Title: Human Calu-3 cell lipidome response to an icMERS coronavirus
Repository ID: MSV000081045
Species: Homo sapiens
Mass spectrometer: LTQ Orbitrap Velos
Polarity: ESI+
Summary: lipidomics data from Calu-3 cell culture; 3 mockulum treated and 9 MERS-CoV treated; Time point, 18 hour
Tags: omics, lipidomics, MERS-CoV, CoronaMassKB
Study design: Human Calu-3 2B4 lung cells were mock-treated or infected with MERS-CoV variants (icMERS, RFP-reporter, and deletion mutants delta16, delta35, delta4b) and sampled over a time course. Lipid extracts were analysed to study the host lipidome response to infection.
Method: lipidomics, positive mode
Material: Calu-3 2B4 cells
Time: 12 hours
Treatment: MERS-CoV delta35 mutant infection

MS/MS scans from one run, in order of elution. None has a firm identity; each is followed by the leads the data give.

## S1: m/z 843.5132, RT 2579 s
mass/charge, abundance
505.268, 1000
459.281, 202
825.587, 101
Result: Ion formula probably C46H77NaO10P+.
Peaks:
  m/z 505.268 C26H43NaO6P+

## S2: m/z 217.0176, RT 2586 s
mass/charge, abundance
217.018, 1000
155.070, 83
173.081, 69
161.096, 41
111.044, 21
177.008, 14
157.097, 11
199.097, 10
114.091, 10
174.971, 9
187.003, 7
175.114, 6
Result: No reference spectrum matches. No confident formula. Mass differences fit C3H6 to 174.971. By mass alone: 111.044 C6H7O2+.

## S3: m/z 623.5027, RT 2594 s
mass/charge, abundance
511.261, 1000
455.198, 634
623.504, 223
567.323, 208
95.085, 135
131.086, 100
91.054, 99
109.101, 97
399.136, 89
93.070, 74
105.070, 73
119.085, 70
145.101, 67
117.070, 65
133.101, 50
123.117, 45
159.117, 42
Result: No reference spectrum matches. No confident formula. By mass alone: 145.101 C11H13+, 131.086 C10H11+, 119.085 C9H11+, 117.070 C9H9+, 109.101 C8H13+, 105.070 C8H9+, 95.085 C7H11+, 93.070 C7H9+, 91.054 C7H7+.

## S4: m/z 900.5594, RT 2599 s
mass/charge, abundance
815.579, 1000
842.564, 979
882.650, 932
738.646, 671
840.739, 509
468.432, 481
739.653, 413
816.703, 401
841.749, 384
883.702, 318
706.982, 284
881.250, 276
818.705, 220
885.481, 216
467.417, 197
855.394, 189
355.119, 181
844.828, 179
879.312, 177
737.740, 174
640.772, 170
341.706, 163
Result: Ion formula probably C47H83NO13P+. Another ion of the same compound would help confirm this.

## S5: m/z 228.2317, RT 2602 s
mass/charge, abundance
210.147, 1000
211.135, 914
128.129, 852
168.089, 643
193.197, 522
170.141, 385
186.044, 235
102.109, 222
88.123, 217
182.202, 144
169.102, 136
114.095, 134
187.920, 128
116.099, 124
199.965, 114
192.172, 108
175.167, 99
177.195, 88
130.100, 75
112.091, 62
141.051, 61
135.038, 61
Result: Ion formula probably C14H30NO+. This scan alone may not settle the call. Much of the strong signal is not assigned to this ion.

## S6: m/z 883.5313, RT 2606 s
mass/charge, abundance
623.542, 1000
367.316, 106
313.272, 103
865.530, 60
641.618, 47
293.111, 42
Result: Probably PI 38:6, C47H79O13P, as [M+H]+. This scan alone may not settle the call. Confidence 0.90.
Peaks:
  m/z 623.542 C42H71O3+

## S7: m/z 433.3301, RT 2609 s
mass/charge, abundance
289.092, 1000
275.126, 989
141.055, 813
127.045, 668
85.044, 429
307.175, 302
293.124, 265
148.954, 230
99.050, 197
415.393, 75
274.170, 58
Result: Ion formula probably C27H45O4+. Much of the strong signal is not assigned to this ion.

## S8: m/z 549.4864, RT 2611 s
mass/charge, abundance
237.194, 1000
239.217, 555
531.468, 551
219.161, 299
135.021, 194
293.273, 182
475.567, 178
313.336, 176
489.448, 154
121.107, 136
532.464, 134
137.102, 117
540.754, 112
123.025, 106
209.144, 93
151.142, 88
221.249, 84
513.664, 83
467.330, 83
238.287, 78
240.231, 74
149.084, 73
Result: Ion formula probably C35H65O4+. This scan alone may not settle the call.
